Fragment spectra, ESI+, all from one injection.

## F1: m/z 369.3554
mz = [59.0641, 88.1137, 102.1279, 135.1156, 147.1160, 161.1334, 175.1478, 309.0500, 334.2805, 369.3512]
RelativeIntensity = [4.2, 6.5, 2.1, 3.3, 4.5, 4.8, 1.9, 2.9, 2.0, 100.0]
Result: Low-mass fragments fit 161.1334 C12H17+, 147.1160 C11H15+, 102.1279 C6H16N+. No formula scored well. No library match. tR 14.8 min.

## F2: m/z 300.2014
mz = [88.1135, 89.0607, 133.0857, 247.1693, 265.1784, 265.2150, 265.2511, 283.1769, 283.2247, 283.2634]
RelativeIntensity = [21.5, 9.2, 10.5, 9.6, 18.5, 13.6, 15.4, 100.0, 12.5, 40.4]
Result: Low-mass fragments fit 89.0607 C4H9O2+. No formula scored well. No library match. tR 14.2 min.

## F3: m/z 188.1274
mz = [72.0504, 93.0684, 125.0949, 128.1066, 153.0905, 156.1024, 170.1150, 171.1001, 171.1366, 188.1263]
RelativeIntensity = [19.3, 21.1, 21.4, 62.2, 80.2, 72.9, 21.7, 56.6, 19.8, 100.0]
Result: Neutral losses: NH3 to 171.1001, CH4O to 156.1024, H2O + NH3 to 153.0905, C2H4O2 to 128.1066. Candidate ion formulas, none certain: C9H18NO3+, score 0.83. If right, neutral C9H17NO3, [M+H]+. If C9H18NO3+: fragment formulas: 156.1024 C8H14NO2+, 153.0905 C9H13O2+, 128.1066 C7H14NO+. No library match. tR 17.9 min.

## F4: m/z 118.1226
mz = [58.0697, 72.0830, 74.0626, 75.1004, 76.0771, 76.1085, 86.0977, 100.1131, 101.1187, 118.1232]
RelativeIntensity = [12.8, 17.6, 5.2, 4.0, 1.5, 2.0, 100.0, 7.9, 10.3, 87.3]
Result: Best ion formula, uncertain: C6H16NO+. The call may need more than this one scan. tR 11.2 min.

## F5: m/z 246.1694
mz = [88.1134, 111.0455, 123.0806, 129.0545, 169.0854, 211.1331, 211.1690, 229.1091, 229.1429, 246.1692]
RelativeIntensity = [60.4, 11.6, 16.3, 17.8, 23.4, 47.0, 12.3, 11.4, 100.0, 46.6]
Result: Neutral losses: NH3 to 229.1429, H2O + NH3 to 211.1331. No formula scored well. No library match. tR 16.8 min.

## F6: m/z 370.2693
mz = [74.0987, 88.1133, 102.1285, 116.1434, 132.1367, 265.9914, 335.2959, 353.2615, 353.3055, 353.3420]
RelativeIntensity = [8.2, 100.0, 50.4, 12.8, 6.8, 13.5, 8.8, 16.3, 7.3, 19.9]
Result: Low-mass fragments fit 116.1434 C7H18N+, 102.1285 C6H16N+. No formula scored well. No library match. tR 14.6 min.

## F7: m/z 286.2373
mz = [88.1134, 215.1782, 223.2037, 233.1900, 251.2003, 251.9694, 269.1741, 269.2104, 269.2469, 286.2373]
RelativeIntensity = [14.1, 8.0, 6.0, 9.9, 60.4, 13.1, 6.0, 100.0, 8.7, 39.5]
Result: Best ion formula, uncertain: C16H32NO3+. Confidence 0.80. tR 14.0 min.
Peak formulas, by exact mass: 286.2373 = precursor; 269.2104 = C16H29O3+ (loss of NH3); 251.2003 = C16H27O2+ (loss of H2O + NH3); 233.1900 = C16H25O+ (loss of 2 H2O + NH3); 215.1782 = C16H23+ (loss of H9NO3)

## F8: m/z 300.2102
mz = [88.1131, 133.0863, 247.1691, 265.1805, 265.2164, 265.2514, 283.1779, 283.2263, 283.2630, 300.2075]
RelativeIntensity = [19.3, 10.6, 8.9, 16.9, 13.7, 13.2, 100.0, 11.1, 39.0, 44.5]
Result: No formula scored well. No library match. tR 15.9 min.

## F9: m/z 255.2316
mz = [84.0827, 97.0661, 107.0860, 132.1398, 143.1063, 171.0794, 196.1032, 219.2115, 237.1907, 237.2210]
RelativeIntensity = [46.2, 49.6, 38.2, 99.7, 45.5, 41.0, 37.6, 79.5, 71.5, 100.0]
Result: Neutral losses: H2O to 237.2210, 2 H2O to 219.2115. No formula scored well. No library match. tR 17.8 min.

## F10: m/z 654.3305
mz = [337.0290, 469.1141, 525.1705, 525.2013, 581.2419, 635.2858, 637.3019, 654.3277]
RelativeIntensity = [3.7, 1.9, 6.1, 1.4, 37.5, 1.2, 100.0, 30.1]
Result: Tentatively CC(C)(C)c1ccc(OP2(=O)OCC3(CO2)COP(=O)(Oc2ccc(C(C)(C)C)cc2C(C)(C)C)OC3)c(C(C)(C)C)c1 or a related isomer (C33H50O8P2, [M+NH4]+). Confidence 0.50. tR 18.0 min.
Chance of each structure for C33H50O8P2 [M+NH4]+: CC(C)(C)c1ccc(OP2(=O)OCC3(CO2)COP(=O)(Oc2ccc(C(C)(C)C)cc2C(C)(C)C)OC3)c(C(C)(C)C)c1: 37%; not listed: 63%
Peak formulas, by exact mass: 654.3277 = precursor; 637.3019 = C33H51O8P2+ (loss of NH3); 581.2419 = C29H43O8P2+ (loss of C4H11N)

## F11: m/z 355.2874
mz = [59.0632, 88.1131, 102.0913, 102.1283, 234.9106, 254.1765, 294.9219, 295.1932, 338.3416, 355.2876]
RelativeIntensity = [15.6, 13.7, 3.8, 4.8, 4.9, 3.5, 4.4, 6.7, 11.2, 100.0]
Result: Low-mass fragments fit 102.1283 C6H16N+. No formula scored well. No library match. tR 14.9 min.

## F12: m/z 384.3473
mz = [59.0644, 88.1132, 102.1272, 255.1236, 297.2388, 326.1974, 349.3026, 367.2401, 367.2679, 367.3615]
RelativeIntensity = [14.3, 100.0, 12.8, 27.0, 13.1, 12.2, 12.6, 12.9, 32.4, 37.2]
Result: Best ion formula, uncertain: C23H46NO3+. tR 17.9 min.

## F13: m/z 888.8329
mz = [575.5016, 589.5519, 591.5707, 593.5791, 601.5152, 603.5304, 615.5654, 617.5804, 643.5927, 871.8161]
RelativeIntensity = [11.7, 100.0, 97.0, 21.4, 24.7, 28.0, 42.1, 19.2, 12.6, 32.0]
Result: Best ion formula, uncertain: C57H110NO5+. Another ion of the same compound would help confirm this. tR 11.0 min.

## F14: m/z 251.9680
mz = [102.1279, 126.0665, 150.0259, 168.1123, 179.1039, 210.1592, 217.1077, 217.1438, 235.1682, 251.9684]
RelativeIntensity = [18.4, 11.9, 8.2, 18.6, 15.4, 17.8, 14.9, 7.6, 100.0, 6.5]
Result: No formula scored well. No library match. tR 13.0 min.

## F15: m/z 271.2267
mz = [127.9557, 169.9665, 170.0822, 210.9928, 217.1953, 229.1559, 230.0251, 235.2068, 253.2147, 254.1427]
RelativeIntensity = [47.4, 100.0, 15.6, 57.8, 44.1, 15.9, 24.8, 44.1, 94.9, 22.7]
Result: Neutral losses: 2 H2O to 235.2068, 3 H2O to 217.1953. No formula scored well. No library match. tR 13.2 min.

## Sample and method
Run type: pooled QC
Title: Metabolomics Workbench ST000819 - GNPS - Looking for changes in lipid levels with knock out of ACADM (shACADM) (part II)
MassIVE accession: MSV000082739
